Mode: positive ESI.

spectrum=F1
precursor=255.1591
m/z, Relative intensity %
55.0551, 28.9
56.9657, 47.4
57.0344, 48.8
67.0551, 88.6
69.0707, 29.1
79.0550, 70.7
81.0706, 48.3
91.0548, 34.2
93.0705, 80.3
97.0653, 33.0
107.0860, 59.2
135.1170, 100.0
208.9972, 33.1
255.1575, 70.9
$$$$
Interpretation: Small ions: 135.1170 C10H15+, 107.0860 C8H11+, 97.0653 C6H9O+, 93.0705 C7H9+, 91.0548 C7H7+, 81.0706 C6H9+, 79.0550 C6H7+. Possible markers: 91.0548 (benzyl or tropylium). No formula scored well. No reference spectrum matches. Energy setting: 27.5.

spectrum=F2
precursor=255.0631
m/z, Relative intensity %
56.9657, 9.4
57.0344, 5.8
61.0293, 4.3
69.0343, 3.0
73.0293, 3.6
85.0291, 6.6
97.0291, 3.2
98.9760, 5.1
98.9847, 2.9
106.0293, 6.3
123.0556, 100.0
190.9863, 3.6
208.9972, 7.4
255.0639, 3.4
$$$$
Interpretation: Small ions: 123.0556 C6H7N2O+, 85.0291 C4H5O2+. No formula scored well. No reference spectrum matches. Energy setting: 27.5.

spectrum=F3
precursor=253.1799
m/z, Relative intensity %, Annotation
55.0551, 8.3, C4H7+
67.0551, 18.3, C5H7+
69.0343, 40.0, C4H5O+
79.0550, 10.3, C6H7+
81.0706, 16.9, C6H9+
91.0548, 11.1, C7H7+
93.0705, 11.6, C7H9+
95.0498, 9.2, C6H7O+
95.0861, 13.2, C7H11+
98.9847, 100.0, 
107.0860, 8.3, C8H11+
133.1013, 11.9, C10H13+
221.1538, 16.2, C14H21O2+
235.1694, 15.9, C15H23O2+
$$$$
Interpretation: Ion formula C15H25O3+; adduct and structure open. Confidence 1.00. Energy setting: 27.5.

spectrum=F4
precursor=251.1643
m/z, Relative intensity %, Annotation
71.0499, 70.3, C4H7O+
81.0706, 14.7, C6H9+
83.0499, 12.5, C5H7O+
95.0497, 14.4, C6H7O+
95.0860, 9.9, C7H11+
97.0653, 16.2, C6H9O+
98.9847, 57.2, 
107.0860, 10.5, C8H11+
121.1015, 19.5, C9H13+
125.0600, 38.2, C7H9O2+
163.1118, 47.9, C11H15O+
181.1224, 23.6, C11H17O2+
233.1534, 14.8, C15H21O2+
251.1642, 100.0, precursor
$$$$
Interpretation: C15H23O3+; most likely C15H22O3 as [M+H]+. No structure assigned. Confidence 0.79. Energy setting: 27.5.

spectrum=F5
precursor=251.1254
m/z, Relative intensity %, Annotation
67.0550, 3.9, C5H7+
79.0550, 2.5, C6H7+
81.0706, 4.6, C6H9+
91.0547, 2.0, C7H7+
93.0706, 3.0, C7H9+
95.0493, 1.7, C6H7O+
95.0861, 2.4, C7H11+
97.0653, 2.0, C6H9O+
98.9847, 26.6, 
105.0702, 1.7, C8H9+
107.0860, 1.7, C8H11+
111.0058, 3.5, C3H4NaO3+
233.1535, 2.1, 
251.1255, 100.0, precursor
$$$$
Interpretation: Tentative composition C12H20NaO4+. The call may need more than this one scan. Confidence 0.58. Energy setting: 27.5.

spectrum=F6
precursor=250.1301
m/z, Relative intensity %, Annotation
69.0707, 3.7, C5H9+
97.0654, 3.1, 
133.0649, 3.6, 
136.0619, 92.0, C5H6N5+
149.0598, 7.2, 
161.0960, 2.0, 
163.0753, 3.5, 
189.0911, 18.3, C10H11N3O+•
205.1225, 2.4, 
215.1069, 3.0, 
233.1173, 29.0, 
250.1294, 100.0, precursor
$$$$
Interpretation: C11H16N5O2+; most likely C11H15N5O2 as [M+H]+. No structure assigned. Class: Imidazopyrimidines. Confidence 0.82. Energy setting: 27.5.
Chance of each structure for C11H15N5O2 [M+H]+: [6-(6-aminopurin-9-yl)oxan-2-yl]methanol, Nc1ncnc2c1ncn2C1CCCC(CO)O1 (14%); Nc1ncnc2c1ncn2C1CC(CO)C1CO (6%); 4-(6-aminopurin-9-yl)-2-(hydroxymethyl)cyclopentan-1-ol, Nc1ncnc2c1ncn2C1CC(O)C(CO)C1 (3%); other (77%)

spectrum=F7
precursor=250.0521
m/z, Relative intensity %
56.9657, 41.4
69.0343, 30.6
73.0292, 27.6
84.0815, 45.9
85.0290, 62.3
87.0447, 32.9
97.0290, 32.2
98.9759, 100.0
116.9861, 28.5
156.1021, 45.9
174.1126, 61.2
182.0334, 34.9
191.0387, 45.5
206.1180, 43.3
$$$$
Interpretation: Small ions: 97.0290 C5H5O2+, 85.0290 C4H5O2+. No formula scored well. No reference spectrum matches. Energy setting: 27.5.

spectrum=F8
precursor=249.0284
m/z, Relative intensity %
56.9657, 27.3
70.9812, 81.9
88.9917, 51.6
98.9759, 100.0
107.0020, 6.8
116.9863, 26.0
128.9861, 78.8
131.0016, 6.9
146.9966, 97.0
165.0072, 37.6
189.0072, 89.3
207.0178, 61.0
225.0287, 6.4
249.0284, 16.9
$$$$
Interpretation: Likely calcium adduct ion: CaC7H13O7+. Confidence 0.91. Energy setting: 27.5.

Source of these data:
Source given for the study: Boehmeria nivea
Instrument: Q Exactive
Dataset: Reference metabolome of Boehmeria nivea, several tissues, redundant spectra removed
